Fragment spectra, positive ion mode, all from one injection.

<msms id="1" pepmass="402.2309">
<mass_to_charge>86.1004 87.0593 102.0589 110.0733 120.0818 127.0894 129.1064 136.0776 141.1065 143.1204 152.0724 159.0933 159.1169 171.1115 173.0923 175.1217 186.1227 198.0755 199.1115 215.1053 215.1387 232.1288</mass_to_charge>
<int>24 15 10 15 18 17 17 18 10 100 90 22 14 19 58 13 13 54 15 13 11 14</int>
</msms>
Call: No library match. Formula: undetermined. By mass alone: 173.0923 C7H13N2O3+, 159.1169 C12H15+, 120.0818 C8H10N+. RT = 3.0 min

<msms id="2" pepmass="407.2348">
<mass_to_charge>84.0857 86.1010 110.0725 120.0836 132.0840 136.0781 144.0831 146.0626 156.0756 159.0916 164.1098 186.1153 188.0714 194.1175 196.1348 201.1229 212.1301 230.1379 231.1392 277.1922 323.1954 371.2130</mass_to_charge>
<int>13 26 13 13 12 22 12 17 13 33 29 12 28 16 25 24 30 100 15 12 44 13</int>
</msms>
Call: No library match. Formula: undetermined. By mass alone: 159.0916 C10H11N2+. RT = 3.1 min

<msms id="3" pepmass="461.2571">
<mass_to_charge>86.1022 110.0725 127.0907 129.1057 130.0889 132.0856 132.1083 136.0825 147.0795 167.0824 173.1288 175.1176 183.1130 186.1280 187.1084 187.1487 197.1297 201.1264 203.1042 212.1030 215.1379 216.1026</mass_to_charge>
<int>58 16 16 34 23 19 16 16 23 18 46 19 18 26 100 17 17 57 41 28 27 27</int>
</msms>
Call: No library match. Formula: undetermined. RT = 3.1 min

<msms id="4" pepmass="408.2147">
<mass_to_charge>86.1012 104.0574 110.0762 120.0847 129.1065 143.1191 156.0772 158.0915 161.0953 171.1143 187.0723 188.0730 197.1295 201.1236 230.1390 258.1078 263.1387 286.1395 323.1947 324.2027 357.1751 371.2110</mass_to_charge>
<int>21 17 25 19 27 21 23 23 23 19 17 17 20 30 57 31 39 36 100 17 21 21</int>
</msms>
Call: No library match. Formula: undetermined. By mass alone: 143.1191 C7H15N2O+. RT = 3.1 min

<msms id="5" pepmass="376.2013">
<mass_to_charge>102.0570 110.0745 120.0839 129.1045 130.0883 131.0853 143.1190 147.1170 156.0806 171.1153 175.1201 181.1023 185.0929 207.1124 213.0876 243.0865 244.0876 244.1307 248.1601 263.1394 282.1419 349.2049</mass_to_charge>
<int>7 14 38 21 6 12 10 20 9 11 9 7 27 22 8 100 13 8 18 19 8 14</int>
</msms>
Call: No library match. Formula: undetermined. By mass alone: 156.0806 C11H10N+, 147.1170 C11H15+, 143.1190 C7H15N2O+, 131.0853 C10H11+. RT = 3.1 min

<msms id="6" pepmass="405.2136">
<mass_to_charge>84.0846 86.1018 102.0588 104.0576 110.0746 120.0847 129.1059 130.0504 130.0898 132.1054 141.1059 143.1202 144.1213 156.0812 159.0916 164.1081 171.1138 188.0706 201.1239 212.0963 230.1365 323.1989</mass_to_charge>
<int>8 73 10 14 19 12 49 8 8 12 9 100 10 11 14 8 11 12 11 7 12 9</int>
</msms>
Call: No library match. Formula: undetermined. By mass alone: 164.1081 C10H14NO+, 159.0916 C10H11N2+, 156.0812 C11H10N+, 130.0504 C5H8NO3+. RT = 3.1 min

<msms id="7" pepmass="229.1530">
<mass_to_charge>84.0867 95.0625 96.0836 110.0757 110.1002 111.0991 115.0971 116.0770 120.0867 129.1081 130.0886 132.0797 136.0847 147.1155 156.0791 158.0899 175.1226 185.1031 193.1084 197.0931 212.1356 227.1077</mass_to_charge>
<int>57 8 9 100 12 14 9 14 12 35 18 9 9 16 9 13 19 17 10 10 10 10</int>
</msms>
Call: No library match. Formula: undetermined. Neutral losses: 3 H2O to 175.1226. RT = 3.2 min

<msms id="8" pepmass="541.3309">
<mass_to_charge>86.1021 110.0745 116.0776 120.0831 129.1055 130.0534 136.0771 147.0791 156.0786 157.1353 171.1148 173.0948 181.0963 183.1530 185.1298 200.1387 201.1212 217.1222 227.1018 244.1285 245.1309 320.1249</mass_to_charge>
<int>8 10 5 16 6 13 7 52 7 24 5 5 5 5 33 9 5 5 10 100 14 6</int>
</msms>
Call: Likely formula C25H44N6O7 ([M+H]+, ion C25H45N6O7+). (p = 0.71). RT = 3.2 min.
Peak formulas, by exact mass: 130.0534 C8H6N2+•; 147.0791 C8H9N3+•; 185.1298 C9H17N2O2+; 217.1222 C14H17O2+

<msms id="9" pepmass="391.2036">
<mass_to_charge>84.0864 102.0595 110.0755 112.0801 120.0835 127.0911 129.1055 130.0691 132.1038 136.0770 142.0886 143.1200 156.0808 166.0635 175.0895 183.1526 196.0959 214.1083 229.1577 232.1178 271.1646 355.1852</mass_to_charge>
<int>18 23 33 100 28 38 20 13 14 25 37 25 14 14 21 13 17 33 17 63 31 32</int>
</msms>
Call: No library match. Formula: undetermined. Neutral losses: 2 H2O to 355.1852. By mass alone: 156.0808 C11H10N+, 136.0770 C8H10NO+. RT = 3.2 min

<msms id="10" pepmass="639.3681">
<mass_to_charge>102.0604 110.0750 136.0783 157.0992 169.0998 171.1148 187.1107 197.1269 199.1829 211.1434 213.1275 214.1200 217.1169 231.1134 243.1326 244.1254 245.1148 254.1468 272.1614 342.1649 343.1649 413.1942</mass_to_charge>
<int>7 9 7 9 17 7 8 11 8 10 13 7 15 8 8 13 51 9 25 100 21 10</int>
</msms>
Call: Likely formula C30H50N6O9 ([M+H]+, ion C30H51N6O9+). Class: Polypeptides. A better scan would help confirm this. (p = 0.90). RT = 3.2 min.
Peak formulas, by exact mass: 197.1269 C8H15N5O+•; 213.1275 C15H17O+; 214.1200 C9H16N3O3+; 231.1134 C13H15N2O2+; 244.1254 C5H18N5O6+; 254.1468 C7H20N5O5+; 272.1614 C12H22N3O4+; 413.1942 C19H29N2O8+

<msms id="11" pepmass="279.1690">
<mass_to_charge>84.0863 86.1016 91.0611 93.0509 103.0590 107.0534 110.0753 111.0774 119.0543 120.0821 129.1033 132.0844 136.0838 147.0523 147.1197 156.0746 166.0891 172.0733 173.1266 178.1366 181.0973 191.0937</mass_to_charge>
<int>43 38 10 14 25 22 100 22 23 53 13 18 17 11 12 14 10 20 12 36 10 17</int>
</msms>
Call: Tentative composition C15H23N2O3+. A better scan would help confirm this. Much of the strong signal is not assigned to this ion. RT = 3.3 min

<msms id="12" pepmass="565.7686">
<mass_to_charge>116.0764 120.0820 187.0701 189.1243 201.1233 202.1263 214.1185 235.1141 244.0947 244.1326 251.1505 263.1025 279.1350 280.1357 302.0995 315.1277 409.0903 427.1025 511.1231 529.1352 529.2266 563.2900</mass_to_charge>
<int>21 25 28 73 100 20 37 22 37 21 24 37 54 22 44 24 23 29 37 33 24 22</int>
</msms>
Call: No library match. Formula: undetermined. By mass alone: 120.0820 C8H10N+. RT = 3.3 min

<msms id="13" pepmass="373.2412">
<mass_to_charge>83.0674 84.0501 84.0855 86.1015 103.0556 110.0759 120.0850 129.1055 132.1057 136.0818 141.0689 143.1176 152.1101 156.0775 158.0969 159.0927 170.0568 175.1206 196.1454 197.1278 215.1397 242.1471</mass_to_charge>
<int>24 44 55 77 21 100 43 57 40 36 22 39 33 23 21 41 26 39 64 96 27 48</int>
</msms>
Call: Tentative composition C17H33N4O5+. A better scan would help confirm this. Much of the strong signal is not assigned to this ion. RT = 3.3 min

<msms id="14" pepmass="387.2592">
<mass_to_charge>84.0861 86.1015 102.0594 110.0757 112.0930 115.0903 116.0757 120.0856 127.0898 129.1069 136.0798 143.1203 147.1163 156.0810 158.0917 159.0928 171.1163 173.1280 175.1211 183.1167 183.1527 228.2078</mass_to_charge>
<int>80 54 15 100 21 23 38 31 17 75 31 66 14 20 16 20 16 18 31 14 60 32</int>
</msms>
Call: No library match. Formula: undetermined. By mass alone: 156.0810 C11H10N+. RT = 3.4 min

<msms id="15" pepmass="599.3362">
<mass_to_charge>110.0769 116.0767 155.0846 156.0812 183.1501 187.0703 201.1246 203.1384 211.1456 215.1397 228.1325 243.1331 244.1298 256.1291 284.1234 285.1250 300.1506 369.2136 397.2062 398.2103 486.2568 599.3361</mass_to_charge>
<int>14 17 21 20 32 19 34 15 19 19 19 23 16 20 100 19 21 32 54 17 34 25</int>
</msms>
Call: Likely formula C27H46N6O9 ([M+H]+, ion C27H47N6O9+). A better scan would help confirm this. (p = 0.73). RT = 3.4 min.
Peak formulas, by exact mass: 156.0812 C11H10N+; 183.1501 C10H19N2O+; 187.0703 C5H9N5O3+•; 201.1246 C9H17N2O3+; 211.1456 C11H19N2O2+; 215.1397 C10H19N2O3+; 228.1325 C8H16N6O2+•; 244.1298 C10H18N3O4+; 256.1291 C11H18N3O4+; 397.2062 C13H29N6O8+; 486.2568 C21H36N5O8+; 599.3361 C27H47N6O9+ precursor

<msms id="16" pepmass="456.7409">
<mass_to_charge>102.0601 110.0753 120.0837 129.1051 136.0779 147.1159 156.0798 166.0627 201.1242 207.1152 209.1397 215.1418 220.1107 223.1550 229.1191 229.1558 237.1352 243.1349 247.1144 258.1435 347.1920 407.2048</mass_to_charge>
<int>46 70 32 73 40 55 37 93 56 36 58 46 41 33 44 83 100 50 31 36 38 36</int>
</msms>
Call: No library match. Formula: undetermined. RT = 3.4 min

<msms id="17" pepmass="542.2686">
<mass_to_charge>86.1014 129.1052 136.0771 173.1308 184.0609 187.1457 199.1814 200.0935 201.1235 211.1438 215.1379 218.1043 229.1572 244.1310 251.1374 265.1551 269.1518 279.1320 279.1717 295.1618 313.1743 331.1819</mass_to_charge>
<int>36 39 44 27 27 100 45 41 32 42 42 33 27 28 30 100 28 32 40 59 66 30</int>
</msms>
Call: Likely formula C25H39N3O10 ([M+H]+, ion C25H40N3O10+). A better scan would help confirm this. (p = 0.86). RT = 3.4 min.
Peak formulas, by exact mass: 184.0609 C8H10NO4+; 187.1457 C9H19N2O2+; 199.1814 C11H23N2O+; 200.0935 C9H14NO4+; 201.1235 C9H17N2O3+; 211.1438 C11H19N2O2+; 218.1043 C12H14N2O2+•; 229.1572 C14H19N3+•; 265.1551 C14H21N2O3+; 269.1518 C13H21N2O4+; 279.1717 C15H23N2O3+; 331.1819 C22H23N2O+
Candidates for C25H39N3O10 [M+H]+, with the chance of each: 0.15 CC(C)CC(NC(=O)C(NCC(=O)C(O)C(O)C(O)CO)C(C)O)C(=O)NC(Cc1ccccc1)C(=O)O (in silico); 0.85 other

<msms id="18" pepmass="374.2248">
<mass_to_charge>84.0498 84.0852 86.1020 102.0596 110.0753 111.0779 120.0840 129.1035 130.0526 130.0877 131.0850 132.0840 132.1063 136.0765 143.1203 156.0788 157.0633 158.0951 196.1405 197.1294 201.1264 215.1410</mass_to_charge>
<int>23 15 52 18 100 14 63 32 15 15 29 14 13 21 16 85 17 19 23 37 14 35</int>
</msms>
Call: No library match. Formula: undetermined. By mass alone: 136.0765 C8H10NO+, 131.0850 C10H11+, 129.1035 C6H13N2O+. RT = 3.4 min

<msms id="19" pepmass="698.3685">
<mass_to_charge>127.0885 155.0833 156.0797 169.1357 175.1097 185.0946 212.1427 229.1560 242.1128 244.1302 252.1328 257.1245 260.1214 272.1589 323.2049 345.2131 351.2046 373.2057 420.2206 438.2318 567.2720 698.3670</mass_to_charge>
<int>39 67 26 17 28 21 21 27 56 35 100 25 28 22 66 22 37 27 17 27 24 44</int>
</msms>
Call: Tentative composition C31H52N7O11+. A better scan would help confirm this. (p = 0.72). RT = 3.4 min.
Peak formulas, by exact mass: 185.0946 C11H11N3+•; 212.1427 C15H18N+; 229.1560 C11H21N2O3+; 260.1214 C5H18N5O7+; 272.1589 C10H20N6O3+•; 323.2049 C11H27N6O5+; 345.2131 C15H29N4O5+; 351.2046 C17H27N4O4+; 698.3670 C31H52N7O11+ precursor

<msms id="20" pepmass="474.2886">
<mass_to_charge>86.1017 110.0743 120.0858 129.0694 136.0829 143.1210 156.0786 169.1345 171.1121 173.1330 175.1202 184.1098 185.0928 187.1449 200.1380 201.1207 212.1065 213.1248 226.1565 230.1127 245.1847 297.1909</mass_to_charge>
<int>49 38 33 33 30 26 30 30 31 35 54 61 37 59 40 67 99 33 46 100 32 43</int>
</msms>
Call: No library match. Formula: undetermined. By mass alone: 173.1330 C13H17+, 169.1345 C9H17N2O+, 129.0694 C10H9+. RT = 3.4 min

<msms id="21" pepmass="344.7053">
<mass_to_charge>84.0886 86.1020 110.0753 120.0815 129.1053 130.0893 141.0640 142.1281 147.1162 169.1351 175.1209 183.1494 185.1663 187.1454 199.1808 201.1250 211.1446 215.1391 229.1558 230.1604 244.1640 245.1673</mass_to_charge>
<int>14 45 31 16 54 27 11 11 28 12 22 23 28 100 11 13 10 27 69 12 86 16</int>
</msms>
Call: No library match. Formula: undetermined. By mass alone: 120.0815 C8H10N+. RT = 3.4 min

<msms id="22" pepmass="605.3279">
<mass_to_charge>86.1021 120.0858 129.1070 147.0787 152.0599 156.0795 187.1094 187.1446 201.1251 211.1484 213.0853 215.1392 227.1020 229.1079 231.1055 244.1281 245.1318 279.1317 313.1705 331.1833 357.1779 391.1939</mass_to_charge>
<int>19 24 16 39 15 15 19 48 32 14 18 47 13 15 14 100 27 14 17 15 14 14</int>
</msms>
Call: Likely formula C29H44N6O8 ([M+H]+, ion C29H45N6O8+). Class: Polypeptides. A better scan would help confirm this. (p = 0.86). RT = 3.5 min.
Peak formulas, by exact mass: 147.0787 C8H9N3+•; 187.1446 C9H19N2O2+; 201.1251 C9H17N2O3+; 211.1484 C16H19+; 215.1392 C10H19N2O3+; 244.1281 C8H16N6O3+•; 279.1317 C9H19N4O6+; 313.1705 C22H21N2+; 357.1779 C15H25N4O6+; 391.1939 C14H27N6O7+

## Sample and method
Source: Mus musculus
MS platform: maXis 4G
Treatment: PLT bile acid gavage
Material: jejunum
Extract: methanol-water (7:3)
Data set: Bile acids gavage experiment
